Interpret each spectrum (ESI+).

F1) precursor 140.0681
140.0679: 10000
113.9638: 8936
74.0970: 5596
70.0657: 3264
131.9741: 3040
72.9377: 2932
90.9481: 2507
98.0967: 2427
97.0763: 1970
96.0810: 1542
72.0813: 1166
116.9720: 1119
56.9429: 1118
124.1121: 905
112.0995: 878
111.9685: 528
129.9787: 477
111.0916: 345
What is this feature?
Formula: undetermined. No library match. It comes off at 235 s.

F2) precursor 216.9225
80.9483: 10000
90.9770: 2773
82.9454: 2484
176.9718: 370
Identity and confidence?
Likely salt cluster ion: C2O2ClF3Na3+. It comes off at 238 s.

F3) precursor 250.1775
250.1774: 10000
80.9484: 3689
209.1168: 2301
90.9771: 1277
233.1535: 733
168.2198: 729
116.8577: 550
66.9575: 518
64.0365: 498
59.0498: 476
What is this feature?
Ion formula C13H25NNaO2+; adduct and structure open. Another ion of the same compound would help confirm this. It comes off at 238 s.

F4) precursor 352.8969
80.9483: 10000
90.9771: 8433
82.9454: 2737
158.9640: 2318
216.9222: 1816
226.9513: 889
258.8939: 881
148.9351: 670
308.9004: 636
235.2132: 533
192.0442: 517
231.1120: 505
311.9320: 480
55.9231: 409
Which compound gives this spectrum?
Reads as inorganic or metal-containing ion. It comes off at 240 s.

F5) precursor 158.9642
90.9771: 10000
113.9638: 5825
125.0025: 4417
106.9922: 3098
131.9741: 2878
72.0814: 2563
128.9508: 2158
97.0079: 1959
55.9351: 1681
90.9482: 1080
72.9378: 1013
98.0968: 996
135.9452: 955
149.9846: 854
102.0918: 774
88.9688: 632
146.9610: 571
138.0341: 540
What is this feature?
Reads as inorganic or metal-containing ion. A better scan would help confirm this. It comes off at 242 s.

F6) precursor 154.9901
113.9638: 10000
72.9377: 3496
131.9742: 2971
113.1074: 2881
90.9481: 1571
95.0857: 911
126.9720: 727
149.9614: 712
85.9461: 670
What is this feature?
Reads as inorganic or metal-containing ion. It comes off at 244 s.

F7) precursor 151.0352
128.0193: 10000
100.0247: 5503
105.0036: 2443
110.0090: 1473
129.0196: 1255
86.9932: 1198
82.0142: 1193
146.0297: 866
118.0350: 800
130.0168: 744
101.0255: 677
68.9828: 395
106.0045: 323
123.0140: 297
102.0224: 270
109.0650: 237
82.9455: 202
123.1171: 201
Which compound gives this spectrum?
Likely magnesium adduct ion: MgC5H7N2O2+. It comes off at 245 s.

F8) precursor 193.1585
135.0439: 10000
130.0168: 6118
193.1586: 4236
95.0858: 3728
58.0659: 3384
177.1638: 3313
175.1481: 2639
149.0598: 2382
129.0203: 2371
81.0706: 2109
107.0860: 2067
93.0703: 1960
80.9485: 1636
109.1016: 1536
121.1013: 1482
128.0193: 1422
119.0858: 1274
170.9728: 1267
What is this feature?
Ion formula C13H21O+; adduct and structure open. Possibly formed in the source. Much of the strong signal is not assigned to this ion. It comes off at 245 s.

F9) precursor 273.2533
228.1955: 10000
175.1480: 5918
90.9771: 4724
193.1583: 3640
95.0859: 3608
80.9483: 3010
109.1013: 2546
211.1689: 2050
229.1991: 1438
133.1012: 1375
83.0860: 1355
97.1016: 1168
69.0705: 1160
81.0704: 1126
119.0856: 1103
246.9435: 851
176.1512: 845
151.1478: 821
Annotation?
Losses from the precursor: C2H7N to 228.1955. By mass alone: 151.1478 C11H19+, 97.1016 C7H13+. Formula: undetermined. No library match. It comes off at 246 s.

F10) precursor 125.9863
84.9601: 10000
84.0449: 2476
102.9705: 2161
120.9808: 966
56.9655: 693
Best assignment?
Likely calcium adduct ion: CaC3H4NO2+. It comes off at 247 s.

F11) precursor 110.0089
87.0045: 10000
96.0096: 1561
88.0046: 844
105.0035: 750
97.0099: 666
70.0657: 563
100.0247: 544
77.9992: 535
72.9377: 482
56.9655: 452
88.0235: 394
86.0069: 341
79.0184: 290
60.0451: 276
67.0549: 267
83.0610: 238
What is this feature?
Likely magnesium adduct ion: MgC3H4NO2+. It comes off at 248 s.

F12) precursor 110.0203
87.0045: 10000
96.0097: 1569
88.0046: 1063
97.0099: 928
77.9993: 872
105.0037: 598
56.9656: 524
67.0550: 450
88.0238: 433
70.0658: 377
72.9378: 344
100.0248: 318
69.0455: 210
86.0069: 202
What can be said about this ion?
Likely magnesium adduct ion: MgC2H4N3O+. A better scan would help confirm this. It comes off at 250 s.

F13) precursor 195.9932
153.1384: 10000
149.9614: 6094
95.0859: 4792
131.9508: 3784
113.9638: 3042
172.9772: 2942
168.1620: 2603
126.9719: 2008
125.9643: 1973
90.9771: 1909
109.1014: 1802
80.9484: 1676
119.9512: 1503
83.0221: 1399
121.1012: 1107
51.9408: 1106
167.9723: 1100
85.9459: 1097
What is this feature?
Reads as inorganic or metal-containing ion. It comes off at 250 s.

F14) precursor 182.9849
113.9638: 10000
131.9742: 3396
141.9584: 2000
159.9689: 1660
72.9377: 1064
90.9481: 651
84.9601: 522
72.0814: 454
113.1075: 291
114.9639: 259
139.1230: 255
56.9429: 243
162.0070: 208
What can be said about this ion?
Reads as inorganic or metal-containing ion. It comes off at 251 s.

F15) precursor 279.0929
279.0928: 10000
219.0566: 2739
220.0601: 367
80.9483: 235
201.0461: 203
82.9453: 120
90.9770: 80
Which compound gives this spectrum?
Best ion formula, uncertain: C18H16OP+. It comes off at 252 s.

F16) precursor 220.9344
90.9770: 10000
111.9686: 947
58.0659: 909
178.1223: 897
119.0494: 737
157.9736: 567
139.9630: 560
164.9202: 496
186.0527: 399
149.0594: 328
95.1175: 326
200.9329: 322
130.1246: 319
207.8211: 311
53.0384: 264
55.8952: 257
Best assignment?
Reads as inorganic or metal-containing ion. It comes off at 252 s.

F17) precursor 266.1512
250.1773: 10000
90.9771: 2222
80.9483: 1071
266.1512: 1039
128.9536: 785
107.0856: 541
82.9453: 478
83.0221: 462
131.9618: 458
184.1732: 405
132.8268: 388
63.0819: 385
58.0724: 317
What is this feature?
Ion formula C13H25KNO2+; adduct and structure open. Another ion of the same compound would help confirm this. Much of the strong signal is not assigned to this ion. It comes off at 253 s.

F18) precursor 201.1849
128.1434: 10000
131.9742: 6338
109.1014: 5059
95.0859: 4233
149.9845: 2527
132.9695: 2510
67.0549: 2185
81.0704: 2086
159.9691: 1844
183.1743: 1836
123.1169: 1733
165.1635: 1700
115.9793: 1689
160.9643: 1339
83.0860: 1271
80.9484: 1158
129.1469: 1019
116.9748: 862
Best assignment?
Likely formula C12H24O2 ([M+H]+, ion C12H25O2+). Much of the strong signal is not assigned to this ion. It comes off at 253 s.

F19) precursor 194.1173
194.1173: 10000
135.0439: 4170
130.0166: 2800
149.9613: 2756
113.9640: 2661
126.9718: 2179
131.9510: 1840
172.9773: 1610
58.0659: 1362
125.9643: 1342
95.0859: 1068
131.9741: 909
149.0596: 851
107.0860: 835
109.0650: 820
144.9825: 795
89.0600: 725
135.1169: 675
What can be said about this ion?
Ion formula C11H16NO2+; adduct and structure open. A better scan would help confirm this. It comes off at 255 s.

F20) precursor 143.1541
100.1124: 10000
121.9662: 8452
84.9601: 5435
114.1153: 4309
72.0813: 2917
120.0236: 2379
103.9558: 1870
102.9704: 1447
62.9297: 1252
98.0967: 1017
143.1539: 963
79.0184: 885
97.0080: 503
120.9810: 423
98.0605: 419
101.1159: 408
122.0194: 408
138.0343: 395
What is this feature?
Likely formula C8H18N2 ([M+H]+, ion C8H19N2+). Much of the strong signal is not assigned to this ion. It comes off at 255 s.

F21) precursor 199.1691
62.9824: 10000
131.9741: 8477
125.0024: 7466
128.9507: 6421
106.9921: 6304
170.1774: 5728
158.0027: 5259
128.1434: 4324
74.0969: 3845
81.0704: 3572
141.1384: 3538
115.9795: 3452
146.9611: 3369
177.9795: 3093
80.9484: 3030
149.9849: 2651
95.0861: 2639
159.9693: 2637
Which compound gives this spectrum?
Likely formula C12H22O2 ([M+H]+, ion C12H23O2+). Much of the strong signal is not assigned to this ion. It comes off at 260 s.

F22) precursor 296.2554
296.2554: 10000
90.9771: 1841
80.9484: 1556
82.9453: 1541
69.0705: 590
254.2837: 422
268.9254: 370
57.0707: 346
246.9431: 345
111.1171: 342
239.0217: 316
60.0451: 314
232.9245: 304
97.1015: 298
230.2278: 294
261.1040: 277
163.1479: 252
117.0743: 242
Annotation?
Ion formula C16H35NNaO2+; adduct and structure open. Another ion of the same compound would help confirm this. It comes off at 261 s.

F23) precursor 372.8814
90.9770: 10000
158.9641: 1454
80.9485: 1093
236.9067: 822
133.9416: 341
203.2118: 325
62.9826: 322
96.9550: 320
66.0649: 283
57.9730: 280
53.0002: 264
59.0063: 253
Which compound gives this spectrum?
Reads as inorganic or metal-containing ion. It comes off at 263 s.

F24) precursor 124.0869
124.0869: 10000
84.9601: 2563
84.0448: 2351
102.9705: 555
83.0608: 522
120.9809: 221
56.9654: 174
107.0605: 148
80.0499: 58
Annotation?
Best ion formula, uncertain: C6H10N3+. This spectrum alone may not be enough to confirm it. It comes off at 264 s.

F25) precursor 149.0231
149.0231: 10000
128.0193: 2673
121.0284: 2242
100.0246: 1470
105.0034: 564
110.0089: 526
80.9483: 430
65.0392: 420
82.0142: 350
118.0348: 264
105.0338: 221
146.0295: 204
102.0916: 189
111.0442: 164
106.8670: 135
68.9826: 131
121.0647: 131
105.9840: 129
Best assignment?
Ion formula C8H5O3+; adduct and structure open. Possibly formed in the source. It comes off at 265 s.

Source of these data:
Species: Homo sapiens
MS platform: Q Exactive
Material: blood plasma
Data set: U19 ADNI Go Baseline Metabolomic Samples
